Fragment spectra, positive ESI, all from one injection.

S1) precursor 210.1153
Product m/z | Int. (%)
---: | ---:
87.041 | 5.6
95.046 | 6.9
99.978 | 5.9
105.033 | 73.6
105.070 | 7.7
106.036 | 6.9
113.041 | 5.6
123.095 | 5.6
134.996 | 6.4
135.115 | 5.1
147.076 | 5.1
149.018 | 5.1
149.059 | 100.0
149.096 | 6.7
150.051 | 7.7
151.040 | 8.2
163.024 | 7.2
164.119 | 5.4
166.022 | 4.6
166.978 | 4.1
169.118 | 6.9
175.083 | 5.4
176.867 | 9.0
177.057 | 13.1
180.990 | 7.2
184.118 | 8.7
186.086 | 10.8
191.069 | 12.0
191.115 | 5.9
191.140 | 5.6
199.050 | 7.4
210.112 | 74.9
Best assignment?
No confident match or formula. Observed at 79 s.

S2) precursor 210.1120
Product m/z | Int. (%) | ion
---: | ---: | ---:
81.031 | 6.1 | 
96.047 | 16.0 | 
98.951 | 9.3 | 
104.996 | 5.5 | 
105.033 | 64.7 | C7H5O+
126.041 | 9.0 | 
136.073 | 10.5 | 
139.121 | 6.1 | 
149.059 | 100.0 | C9H9O2+ (C2H7NO lost)
151.057 | 5.8 | 
160.061 | 7.9 | 
164.038 | 6.7 | 
165.090 | 7.6 | 
175.994 | 6.4 | 
178.999 | 7.0 | 
180.073 | 8.5 | 
181.084 | 10.5 | 
181.926 | 5.5 | 
188.928 | 5.0 | 
191.136 | 8.7 | 
193.931 | 5.5 | 
205.932 | 6.4 | 
210.112 | 89.2 | C11H16NO3+ (precursor)
What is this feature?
Composition C11H16NO3+; not identified further. Class: Benzene and substituted derivatives. A better scan would help confirm this. Estimated probability 0.96. Observed at 79 s.

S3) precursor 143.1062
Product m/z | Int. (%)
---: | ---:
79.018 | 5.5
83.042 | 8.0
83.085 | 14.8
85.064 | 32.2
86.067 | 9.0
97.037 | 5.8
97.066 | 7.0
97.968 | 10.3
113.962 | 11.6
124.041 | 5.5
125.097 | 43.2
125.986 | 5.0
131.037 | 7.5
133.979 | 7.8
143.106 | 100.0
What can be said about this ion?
Ion formula probably C8H15O2+. Observed at 51 s.

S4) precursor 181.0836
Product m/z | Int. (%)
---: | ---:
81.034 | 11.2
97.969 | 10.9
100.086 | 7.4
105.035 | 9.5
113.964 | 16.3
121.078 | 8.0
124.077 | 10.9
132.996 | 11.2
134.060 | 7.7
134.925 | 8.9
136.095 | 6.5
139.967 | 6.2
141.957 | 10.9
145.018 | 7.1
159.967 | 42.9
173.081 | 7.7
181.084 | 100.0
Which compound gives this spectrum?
Likely inorganic or metal-containing ion. A better scan would help confirm this. Estimated probability 0.78. Observed at 70 s.

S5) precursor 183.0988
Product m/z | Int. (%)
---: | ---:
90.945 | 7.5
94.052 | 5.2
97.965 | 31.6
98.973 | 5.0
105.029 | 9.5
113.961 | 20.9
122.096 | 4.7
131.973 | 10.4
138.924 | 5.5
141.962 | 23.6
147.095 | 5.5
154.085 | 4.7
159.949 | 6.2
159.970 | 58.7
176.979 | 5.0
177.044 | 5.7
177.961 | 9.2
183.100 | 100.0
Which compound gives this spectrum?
Likely inorganic or metal-containing ion. Estimated probability 0.80. Observed at 49 s.

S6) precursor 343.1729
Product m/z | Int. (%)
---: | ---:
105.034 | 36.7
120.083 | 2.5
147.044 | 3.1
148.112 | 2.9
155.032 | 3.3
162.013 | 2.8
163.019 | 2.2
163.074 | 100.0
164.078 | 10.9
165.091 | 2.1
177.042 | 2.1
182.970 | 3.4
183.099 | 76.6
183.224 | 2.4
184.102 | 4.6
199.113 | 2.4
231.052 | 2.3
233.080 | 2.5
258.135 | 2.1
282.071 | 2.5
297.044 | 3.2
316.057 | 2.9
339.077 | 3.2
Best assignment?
Unknown. Observed at 60 s.

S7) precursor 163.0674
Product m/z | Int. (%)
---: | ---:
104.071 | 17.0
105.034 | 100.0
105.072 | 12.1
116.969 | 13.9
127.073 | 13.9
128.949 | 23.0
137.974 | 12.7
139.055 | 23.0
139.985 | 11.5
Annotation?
Low-mass fragments fit 104.071 C4H10NO2+. Observed at 76 s.

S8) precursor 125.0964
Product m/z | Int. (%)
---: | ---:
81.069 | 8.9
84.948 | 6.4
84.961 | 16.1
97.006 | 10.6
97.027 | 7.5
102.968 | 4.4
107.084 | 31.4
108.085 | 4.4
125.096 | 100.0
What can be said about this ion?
Composition C8H13O+; not identified further. A better scan would help confirm this. Observed at 53 s.

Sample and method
Organism: Homo sapiens
Mass spectrometer: maXis
Material: feces
Title: Danone fermentation study
